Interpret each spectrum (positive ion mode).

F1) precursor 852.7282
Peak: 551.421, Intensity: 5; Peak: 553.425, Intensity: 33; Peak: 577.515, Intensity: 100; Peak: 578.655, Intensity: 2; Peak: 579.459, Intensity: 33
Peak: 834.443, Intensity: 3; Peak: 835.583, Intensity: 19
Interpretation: The ion is C51H98NO8+. A better scan would help confirm this. RT = 1534 s

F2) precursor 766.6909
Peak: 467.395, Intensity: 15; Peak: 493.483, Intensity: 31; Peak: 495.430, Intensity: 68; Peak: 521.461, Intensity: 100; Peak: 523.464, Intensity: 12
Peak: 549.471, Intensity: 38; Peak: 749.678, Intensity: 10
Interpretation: The ion is C47H92NO6+. RT = 1586 s

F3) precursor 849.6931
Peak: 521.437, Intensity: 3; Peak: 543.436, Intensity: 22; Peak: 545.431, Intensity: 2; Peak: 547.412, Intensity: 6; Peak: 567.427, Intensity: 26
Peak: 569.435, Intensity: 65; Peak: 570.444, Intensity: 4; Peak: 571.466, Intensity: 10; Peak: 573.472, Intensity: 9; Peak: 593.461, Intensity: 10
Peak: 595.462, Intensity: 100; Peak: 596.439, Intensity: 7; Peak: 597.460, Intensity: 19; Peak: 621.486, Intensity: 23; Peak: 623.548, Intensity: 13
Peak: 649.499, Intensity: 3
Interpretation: The ion is C53H94NaO6+. Another ion of the same compound would help confirm this. RT = 1601 s

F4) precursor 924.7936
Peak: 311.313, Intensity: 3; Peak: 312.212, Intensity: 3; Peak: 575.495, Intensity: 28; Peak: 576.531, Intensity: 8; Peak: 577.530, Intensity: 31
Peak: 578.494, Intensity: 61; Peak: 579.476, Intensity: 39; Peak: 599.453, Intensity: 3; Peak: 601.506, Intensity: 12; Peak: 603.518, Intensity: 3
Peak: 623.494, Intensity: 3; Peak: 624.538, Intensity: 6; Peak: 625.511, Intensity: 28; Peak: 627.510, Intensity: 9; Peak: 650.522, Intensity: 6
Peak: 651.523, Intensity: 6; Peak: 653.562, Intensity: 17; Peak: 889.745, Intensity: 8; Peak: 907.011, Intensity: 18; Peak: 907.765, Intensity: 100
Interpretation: Tentative composition C59H104NO6+. The selected precursor is its M+2 isotope peak. Confidence 0.64. RT = 1634 s

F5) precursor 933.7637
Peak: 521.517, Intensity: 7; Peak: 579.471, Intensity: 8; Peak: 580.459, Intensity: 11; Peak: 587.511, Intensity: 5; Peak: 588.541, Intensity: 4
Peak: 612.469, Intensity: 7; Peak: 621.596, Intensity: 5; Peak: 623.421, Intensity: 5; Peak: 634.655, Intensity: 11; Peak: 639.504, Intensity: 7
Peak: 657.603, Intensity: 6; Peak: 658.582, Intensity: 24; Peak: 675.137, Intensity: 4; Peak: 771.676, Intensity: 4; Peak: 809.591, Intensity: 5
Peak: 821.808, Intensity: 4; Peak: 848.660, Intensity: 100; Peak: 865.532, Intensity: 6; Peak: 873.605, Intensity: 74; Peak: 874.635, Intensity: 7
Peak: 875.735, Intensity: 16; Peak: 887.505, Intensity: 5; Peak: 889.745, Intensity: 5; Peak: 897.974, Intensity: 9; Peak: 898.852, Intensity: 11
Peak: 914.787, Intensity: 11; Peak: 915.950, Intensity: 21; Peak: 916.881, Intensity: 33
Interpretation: Tentative composition C59H101N2O6+. Another ion of the same compound would help confirm this. RT = 1571 s

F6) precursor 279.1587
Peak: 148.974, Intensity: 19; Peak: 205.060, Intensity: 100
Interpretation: The ion is C16H23O4+. A better scan would help confirm this. Some main peaks are unassigned, so the spectrum may be mixed. RT = 1547 s

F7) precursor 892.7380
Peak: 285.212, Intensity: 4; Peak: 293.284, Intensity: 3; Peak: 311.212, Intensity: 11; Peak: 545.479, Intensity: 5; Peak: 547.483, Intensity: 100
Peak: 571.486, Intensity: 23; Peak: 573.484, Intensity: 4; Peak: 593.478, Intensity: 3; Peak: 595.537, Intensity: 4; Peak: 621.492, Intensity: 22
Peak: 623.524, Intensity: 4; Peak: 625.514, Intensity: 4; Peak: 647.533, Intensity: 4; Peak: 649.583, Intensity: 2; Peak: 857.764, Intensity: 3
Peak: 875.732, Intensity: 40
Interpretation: The ion is C57H98NO6+. RT = 1579 s

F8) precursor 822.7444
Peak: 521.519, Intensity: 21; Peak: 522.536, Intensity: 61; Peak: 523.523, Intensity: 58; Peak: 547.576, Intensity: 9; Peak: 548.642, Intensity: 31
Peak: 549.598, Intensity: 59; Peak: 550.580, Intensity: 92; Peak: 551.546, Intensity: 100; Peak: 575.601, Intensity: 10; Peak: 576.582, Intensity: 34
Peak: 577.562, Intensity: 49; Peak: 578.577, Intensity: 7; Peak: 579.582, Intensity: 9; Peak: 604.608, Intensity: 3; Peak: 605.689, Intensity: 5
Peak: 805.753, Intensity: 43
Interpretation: The ion is C51H98NO6+. The selected precursor is its M+2 isotope peak. RT = 1620 s

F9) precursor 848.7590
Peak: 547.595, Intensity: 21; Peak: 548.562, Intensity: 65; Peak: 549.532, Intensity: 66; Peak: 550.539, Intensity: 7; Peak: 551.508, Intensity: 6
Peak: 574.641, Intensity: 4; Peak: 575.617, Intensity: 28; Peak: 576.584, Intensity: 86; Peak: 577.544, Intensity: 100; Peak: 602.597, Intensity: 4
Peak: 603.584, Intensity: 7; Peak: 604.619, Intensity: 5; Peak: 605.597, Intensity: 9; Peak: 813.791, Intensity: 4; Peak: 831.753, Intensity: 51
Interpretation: Tentative composition C53H100NO6+. The selected precursor is its M+2 isotope peak. RT = 1621 s

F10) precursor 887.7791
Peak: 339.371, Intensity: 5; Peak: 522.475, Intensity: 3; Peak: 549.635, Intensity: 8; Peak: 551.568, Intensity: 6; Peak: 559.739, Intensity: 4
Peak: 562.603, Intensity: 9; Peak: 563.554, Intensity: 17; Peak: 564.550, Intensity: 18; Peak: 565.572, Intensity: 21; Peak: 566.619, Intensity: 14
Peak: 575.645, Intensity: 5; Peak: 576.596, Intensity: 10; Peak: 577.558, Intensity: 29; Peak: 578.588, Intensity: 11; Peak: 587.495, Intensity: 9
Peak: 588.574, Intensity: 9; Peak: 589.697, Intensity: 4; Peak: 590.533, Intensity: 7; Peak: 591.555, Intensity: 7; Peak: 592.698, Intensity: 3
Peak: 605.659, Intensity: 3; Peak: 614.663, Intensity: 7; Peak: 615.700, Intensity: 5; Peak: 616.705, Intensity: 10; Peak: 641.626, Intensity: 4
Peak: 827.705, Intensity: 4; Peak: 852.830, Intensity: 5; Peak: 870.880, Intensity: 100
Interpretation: The ion is C55H103N2O6+. Another ion of the same compound would help confirm this. RT = 1626 s

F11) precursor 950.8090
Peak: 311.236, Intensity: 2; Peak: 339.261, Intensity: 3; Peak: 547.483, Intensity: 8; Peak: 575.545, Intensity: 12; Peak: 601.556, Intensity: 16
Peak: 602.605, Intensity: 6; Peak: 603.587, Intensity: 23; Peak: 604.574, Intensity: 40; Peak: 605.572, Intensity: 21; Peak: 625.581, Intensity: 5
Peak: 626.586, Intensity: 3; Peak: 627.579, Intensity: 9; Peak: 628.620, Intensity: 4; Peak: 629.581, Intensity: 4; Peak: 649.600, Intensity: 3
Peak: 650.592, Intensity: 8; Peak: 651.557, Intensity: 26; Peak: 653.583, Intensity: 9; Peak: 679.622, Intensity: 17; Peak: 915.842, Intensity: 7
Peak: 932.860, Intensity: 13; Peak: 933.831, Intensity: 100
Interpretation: Tentative composition C61H106NO6+. The selected precursor is its M+2 isotope peak. RT = 1638 s

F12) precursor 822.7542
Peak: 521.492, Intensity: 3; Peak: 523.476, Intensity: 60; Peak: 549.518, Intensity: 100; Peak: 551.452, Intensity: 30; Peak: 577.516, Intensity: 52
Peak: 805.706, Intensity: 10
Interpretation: Tentative composition C51H100NO6+. A better scan would help confirm this. RT = 1647 s

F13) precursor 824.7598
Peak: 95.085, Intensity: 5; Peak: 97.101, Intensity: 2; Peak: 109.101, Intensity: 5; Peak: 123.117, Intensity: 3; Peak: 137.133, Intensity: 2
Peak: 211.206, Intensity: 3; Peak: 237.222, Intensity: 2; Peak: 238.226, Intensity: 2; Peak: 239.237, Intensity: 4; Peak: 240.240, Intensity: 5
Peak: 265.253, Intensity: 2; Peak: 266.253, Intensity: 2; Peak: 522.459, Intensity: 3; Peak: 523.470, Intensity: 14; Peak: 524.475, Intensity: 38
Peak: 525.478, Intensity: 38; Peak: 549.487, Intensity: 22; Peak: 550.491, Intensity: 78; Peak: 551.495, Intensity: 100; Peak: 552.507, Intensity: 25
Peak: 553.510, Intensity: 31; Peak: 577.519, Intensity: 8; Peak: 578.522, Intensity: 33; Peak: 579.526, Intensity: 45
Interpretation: Tentative composition C51H100NO6+. The selected precursor is its M+2 isotope peak. RT = 1651 s

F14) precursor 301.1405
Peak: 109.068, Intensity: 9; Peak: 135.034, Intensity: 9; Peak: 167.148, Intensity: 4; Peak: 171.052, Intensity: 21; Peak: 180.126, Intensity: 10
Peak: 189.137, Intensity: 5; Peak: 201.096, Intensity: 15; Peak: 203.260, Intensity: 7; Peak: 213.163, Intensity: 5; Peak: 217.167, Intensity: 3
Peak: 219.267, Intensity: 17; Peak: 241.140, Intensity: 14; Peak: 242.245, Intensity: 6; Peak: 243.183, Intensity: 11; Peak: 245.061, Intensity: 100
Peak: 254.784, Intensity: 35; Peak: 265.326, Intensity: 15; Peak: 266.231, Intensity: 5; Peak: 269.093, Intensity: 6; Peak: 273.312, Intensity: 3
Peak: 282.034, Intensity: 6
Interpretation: Tentative composition C16H22NaO4+. A better scan would help confirm this. RT = 1600 s

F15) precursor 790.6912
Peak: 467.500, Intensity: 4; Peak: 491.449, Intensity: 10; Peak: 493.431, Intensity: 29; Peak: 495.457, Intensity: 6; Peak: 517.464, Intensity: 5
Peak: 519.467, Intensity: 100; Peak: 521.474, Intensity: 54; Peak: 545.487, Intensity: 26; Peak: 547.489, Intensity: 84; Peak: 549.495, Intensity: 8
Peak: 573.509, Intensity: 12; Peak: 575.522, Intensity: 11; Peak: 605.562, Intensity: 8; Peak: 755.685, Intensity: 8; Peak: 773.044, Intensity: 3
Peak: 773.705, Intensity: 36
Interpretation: Tentative composition C49H92NO6+. RT = 1566 s

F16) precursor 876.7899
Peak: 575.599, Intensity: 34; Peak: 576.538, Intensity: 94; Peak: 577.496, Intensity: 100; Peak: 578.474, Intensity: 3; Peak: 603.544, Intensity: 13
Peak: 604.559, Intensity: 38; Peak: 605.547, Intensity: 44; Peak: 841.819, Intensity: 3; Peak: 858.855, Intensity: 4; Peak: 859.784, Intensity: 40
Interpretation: Tentative composition C55H104NO6+. The selected precursor is its M+2 isotope peak. RT = 1649 s

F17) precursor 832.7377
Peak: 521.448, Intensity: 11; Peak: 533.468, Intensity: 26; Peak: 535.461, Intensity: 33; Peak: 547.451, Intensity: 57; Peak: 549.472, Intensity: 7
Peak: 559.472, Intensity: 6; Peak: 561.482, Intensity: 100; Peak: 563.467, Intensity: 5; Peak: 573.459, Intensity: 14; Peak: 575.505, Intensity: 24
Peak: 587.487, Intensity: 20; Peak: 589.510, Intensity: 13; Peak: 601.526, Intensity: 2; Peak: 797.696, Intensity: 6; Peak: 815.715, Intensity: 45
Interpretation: The ion is C52H98NO6+. RT = 1610 s

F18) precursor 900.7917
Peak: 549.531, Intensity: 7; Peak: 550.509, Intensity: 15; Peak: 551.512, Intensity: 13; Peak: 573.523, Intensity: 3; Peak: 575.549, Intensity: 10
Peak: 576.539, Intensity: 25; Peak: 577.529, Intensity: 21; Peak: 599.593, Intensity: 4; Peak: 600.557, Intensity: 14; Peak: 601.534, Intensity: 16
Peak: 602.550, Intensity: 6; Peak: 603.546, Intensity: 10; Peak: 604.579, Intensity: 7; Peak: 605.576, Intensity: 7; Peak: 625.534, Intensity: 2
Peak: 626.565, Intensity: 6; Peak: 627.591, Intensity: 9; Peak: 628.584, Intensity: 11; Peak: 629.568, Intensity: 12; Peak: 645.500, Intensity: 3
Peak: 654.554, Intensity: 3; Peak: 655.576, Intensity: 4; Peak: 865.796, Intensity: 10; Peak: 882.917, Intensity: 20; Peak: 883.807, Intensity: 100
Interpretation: Tentative composition C57H104NO6+. The selected precursor is its M+2 isotope peak. RT = 1638 s

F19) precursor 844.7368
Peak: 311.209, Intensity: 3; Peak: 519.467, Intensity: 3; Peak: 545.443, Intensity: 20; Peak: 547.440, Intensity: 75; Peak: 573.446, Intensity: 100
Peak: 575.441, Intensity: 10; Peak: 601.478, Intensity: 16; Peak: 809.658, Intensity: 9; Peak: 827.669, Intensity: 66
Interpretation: The ion is C53H98NO6+. A better scan would help confirm this. RT = 1594 s

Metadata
Organism: Homo sapiens
Mass spectrometer: LTQ Orbitrap Velos
Material: cultured cells (lipid extract)
Treatment: Zika virus infection
Time: 24 h post infection
Strain: Huh7 cell line
Method: positive ion mode lipidomics, LC-MS/MS
Title: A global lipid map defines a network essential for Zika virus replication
